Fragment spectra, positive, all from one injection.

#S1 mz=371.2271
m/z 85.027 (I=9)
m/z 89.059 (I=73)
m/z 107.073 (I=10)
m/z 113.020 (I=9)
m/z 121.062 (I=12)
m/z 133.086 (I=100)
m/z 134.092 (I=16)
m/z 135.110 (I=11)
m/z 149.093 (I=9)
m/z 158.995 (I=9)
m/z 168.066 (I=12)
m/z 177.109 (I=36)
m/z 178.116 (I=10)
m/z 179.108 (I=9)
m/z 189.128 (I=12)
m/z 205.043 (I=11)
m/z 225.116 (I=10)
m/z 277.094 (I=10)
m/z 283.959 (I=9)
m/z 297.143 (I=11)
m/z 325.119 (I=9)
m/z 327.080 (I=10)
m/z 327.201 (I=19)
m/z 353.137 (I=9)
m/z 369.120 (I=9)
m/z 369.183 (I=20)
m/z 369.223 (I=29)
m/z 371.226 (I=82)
Ion formula probably C16H35O9+. RT = 132 s.
Fragment ions: 85.027 C4H5O2+ | 89.059 C4H9O2+ | 133.086 C6H13O3+ | 327.201 C14H31O8+ loss of C2H4O

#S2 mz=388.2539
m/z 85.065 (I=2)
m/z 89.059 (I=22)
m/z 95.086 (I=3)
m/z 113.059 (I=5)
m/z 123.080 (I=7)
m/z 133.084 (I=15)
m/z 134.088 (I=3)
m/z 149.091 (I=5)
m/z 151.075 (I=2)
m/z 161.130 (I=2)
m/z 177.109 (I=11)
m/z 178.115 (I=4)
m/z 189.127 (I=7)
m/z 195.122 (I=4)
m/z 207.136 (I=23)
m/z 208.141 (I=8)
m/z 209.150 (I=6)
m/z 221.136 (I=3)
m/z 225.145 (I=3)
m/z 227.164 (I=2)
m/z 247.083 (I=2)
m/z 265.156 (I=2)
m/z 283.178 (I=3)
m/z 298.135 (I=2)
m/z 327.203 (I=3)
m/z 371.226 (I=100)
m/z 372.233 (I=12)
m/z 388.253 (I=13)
Tentatively Octaethylene glycol, OCCOCCOCCOCCOCCOCCOCCOCCO (C16H34O9, [M+NH4]+). This scan alone may not settle the call. RT = 133 s.
Fragment ions: 89.059 C4H9O2+ | 113.059 C6H9O2+ | 123.080 C8H11O+ | 189.127 C13H17O+ loss of C3H21NO8 | 195.122 C8H19O5+ loss of C8H19NO4 | 371.226 C16H35O9+ loss of NH3 | 388.253 precursor
Structure candidates for C16H34O9 [M+NH4]+, most likely first: 56% Octaethylene glycol, OCCOCCOCCOCCOCCOCCOCCOCCO | 44% not listed

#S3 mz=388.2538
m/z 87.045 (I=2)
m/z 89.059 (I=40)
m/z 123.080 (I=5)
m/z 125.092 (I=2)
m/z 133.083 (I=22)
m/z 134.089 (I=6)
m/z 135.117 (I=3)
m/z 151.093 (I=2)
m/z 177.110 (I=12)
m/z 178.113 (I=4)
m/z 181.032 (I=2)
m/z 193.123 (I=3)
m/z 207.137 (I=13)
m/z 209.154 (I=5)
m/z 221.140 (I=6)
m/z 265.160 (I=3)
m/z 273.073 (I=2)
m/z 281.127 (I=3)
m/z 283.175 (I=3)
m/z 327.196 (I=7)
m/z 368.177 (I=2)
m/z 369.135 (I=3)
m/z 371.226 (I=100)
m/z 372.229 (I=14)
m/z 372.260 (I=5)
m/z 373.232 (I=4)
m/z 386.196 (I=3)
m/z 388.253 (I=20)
Tentatively Octaethylene glycol, OCCOCCOCCOCCOCCOCCOCCOCCO (C16H34O9, [M+NH4]+). This scan alone may not settle the call. RT = 134 s.
Fragment ions: 89.059 C4H9O2+ | 123.080 C8H11O+ | 207.137 C13H19O2+ loss of C3H19NO7 | 371.226 C16H35O9+ loss of NH3 | 388.253 precursor
Structure candidates for C16H34O9 [M+NH4]+, most likely first: 56% Octaethylene glycol, OCCOCCOCCOCCOCCOCCOCCOCCO | 44% not listed

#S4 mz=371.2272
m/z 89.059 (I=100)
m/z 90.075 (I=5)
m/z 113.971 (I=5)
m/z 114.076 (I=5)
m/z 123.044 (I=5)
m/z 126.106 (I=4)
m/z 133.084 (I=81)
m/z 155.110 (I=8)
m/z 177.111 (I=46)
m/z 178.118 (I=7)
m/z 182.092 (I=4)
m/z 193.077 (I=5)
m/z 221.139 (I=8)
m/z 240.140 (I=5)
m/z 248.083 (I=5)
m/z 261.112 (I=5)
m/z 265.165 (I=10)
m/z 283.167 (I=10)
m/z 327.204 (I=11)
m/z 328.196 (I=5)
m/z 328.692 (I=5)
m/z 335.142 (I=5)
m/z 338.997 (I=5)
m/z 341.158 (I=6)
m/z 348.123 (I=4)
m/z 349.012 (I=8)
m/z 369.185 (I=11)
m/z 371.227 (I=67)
Ion formula probably C16H35O9+. RT = 134 s

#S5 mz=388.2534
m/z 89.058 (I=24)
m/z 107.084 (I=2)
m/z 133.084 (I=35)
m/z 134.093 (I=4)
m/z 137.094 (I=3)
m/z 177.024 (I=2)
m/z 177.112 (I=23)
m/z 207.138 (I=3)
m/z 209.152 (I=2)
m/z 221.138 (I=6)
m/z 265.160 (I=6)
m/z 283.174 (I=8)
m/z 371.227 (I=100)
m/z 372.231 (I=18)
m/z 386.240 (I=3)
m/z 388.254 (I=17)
[M+NH4]+ of C16H34O9, probably Octaethylene glycol, OCCOCCOCCOCCOCCOCCOCCOCCO. This scan alone may not settle the call. RT = 135 s.
Fragment ions: 177.112 C8H17O4+ | 283.174 C12H27O7+ loss of C4H11NO2 | 371.227 C16H35O9+ loss of NH3 | 388.254 precursor
Structure candidates for C16H34O9 [M+NH4]+, most likely first: 78% Octaethylene glycol, OCCOCCOCCOCCOCCOCCOCCOCCO | 22% not listed

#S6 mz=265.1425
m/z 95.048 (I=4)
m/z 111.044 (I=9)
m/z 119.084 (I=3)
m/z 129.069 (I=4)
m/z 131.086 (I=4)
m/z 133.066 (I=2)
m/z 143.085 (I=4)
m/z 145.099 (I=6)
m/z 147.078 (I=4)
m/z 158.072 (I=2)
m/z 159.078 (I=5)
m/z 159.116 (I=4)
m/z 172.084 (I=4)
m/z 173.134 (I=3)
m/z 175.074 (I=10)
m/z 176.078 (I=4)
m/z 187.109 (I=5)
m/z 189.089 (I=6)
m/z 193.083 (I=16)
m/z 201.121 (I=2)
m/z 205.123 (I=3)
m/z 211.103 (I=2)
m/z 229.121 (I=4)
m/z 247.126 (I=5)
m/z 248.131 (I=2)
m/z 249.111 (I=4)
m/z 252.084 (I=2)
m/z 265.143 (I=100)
Composition C15H21O4+; not identified further. This scan alone may not settle the call. RT = 138 s

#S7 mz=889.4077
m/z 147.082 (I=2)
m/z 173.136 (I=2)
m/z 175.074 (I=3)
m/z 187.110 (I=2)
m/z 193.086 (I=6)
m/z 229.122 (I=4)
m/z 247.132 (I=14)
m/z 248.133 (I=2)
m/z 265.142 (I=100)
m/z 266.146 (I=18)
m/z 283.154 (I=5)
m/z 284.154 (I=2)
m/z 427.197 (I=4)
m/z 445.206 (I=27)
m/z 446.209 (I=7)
Ion formula probably C42H65O20+. RT = 139 s.
Fragment ions: 193.086 C11H13O3+ | 229.122 C15H17O2+ | 247.132 C15H19O3+ | 265.142 C15H21O4+ | 283.154 C15H23O5+ | 427.197 C21H31O9+ | 445.206 C21H33O10+

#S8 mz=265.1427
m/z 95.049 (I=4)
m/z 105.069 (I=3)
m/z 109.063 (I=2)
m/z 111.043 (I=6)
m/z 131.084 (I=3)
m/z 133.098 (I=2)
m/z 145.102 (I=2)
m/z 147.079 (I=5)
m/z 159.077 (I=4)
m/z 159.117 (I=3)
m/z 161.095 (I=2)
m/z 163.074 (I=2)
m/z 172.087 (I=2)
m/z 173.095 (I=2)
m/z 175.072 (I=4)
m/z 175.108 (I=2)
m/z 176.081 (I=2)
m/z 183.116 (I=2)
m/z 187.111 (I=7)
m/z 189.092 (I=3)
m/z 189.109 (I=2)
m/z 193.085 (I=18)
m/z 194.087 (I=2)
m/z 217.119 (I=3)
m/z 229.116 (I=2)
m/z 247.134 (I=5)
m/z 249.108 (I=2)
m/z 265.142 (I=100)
Composition C15H21O4+; not identified further. This scan alone may not settle the call. RT = 139 s

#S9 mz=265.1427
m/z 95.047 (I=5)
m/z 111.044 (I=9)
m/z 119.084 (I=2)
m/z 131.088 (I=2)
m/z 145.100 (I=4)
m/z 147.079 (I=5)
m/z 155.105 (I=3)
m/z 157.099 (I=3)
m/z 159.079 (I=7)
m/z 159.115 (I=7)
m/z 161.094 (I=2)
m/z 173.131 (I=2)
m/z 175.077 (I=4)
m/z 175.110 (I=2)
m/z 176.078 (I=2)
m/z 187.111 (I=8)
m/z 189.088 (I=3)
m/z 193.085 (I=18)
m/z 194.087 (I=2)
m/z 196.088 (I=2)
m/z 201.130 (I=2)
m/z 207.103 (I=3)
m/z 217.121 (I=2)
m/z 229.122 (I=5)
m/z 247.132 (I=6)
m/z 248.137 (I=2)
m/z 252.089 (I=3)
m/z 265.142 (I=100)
Composition C15H21O4+; not identified further. This scan alone may not settle the call. RT = 140 s

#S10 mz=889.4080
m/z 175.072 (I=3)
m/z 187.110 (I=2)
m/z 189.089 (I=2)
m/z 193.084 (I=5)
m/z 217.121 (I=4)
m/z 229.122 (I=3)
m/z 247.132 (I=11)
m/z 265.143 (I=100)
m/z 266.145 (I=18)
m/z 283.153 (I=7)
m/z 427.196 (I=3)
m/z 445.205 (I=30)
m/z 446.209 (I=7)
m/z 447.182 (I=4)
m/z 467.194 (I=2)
Ion formula probably C42H65O20+. RT = 140 s.
Fragment ions: 247.132 C15H19O3+ | 265.143 C15H21O4+ | 283.153 C15H23O5+ | 445.205 C21H33O10+

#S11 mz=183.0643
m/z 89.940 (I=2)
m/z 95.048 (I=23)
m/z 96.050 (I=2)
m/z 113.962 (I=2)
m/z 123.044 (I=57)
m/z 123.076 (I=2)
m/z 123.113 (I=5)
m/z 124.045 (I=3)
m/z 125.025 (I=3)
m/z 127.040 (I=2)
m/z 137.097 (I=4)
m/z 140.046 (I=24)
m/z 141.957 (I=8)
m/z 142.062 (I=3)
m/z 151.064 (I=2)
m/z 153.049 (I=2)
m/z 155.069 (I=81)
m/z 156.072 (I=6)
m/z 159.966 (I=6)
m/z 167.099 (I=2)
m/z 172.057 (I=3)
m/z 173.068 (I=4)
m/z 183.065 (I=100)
[M+H]+ of C9H10O4, probably Syringaldehyde, COc1cc(C=O)cc(OC)c1O. Likely class: Phenols. This scan alone may not settle the call. RT = 141 s.
Fragment ions: 95.048 C6H7O+ loss of C3H4O3 | 123.044 C7H7O2+ loss of C2H4O2 | 140.046 C7H8O3+• | 155.069 C8H11O3+ loss of CO | 183.065 precursor
Structure candidates for C9H10O4 [M+H]+, most likely first: 74% Syringaldehyde, COc1cc(C=O)cc(OC)c1O | 26% not listed

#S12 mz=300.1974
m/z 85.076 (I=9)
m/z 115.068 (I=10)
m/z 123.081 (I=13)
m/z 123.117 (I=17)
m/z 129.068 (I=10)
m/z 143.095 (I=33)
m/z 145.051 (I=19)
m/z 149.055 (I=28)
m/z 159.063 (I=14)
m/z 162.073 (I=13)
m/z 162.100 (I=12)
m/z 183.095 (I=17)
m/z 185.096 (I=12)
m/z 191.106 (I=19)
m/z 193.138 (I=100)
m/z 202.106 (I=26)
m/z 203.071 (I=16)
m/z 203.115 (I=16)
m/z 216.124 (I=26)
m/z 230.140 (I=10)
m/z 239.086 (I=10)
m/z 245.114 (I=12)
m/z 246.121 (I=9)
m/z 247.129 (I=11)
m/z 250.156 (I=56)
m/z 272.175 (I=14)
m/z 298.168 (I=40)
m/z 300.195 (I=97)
Small ions: 123.117 C9H15+, 123.081 C8H11O+, 85.076 C4H9N2+. RT = 141 s

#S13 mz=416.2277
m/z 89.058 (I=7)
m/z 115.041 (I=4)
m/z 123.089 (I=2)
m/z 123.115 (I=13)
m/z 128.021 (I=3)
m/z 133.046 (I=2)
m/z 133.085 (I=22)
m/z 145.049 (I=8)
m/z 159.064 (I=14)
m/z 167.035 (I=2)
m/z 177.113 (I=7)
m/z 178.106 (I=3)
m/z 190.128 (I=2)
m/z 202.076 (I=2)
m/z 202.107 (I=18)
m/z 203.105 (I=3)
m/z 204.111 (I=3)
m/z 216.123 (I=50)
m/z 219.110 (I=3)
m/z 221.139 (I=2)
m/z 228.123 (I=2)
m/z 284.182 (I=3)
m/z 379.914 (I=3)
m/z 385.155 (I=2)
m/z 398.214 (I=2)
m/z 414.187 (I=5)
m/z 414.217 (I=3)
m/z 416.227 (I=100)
Ion C20H34NO8+, likely [M+H]+ of C20H33NO8; structure open. This scan alone may not settle the call. RT = 141 s.
Fragment ions: 145.049 C6H9O4+ | 159.064 C7H11O4+ | 177.113 C8H17O4+ | 178.106 C7H16NO4+ | 202.107 C9H16NO4+ | 216.123 C10H18NO4+ | 221.139 C10H21O5+ loss of C10H13NO3 | 228.123 C11H18NO4+ loss of C9H16O4 | 416.227 precursor
Structure candidates for C20H33NO8 [M+H]+, most likely first: 16% COC(=O)CCC(=O)OCCN1C(C)(C)CC(OC(=O)CCC(=O)O)CC1(C)C (in silico) | 84% not listed

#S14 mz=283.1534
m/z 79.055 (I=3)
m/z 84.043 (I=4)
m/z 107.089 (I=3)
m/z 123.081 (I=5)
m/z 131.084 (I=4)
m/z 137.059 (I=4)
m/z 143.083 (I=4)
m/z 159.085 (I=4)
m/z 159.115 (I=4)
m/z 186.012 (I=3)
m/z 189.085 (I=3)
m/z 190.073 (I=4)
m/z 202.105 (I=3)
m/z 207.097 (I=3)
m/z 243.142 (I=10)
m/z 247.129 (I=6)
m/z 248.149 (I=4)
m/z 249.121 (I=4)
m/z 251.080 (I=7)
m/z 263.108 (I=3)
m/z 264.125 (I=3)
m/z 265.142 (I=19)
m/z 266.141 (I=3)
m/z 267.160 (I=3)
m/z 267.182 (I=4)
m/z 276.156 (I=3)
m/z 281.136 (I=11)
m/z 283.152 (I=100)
Losses from the precursor: H2O to 265.142. Small ions: 123.081 C8H11O+, 79.055 C6H7+. RT = 141 s

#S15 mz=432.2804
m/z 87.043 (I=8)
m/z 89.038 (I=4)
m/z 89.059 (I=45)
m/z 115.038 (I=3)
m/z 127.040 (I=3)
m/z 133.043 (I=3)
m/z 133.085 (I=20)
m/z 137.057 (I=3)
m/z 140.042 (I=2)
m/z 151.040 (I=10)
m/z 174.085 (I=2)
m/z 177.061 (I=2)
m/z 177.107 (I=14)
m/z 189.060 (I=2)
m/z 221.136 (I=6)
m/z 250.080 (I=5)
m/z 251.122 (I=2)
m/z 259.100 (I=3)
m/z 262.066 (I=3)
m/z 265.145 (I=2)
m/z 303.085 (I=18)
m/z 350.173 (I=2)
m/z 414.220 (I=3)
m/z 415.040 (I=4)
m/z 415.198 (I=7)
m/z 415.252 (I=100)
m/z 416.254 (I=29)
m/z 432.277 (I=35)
Tentatively Nonaethylene glycol, OCCOCCOCCOCCOCCOCCOCCOCCOCCO (C18H38O10, [M+NH4]+). This ion alone may not settle the call. RT = 142 s.
Fragment ions: 87.043 C4H7O2+ | 89.059 C4H9O2+ | 133.085 C6H13O3+ | 151.040 C8H7O3+ | 415.252 C18H39O10+ loss of NH3 | 432.277 precursor
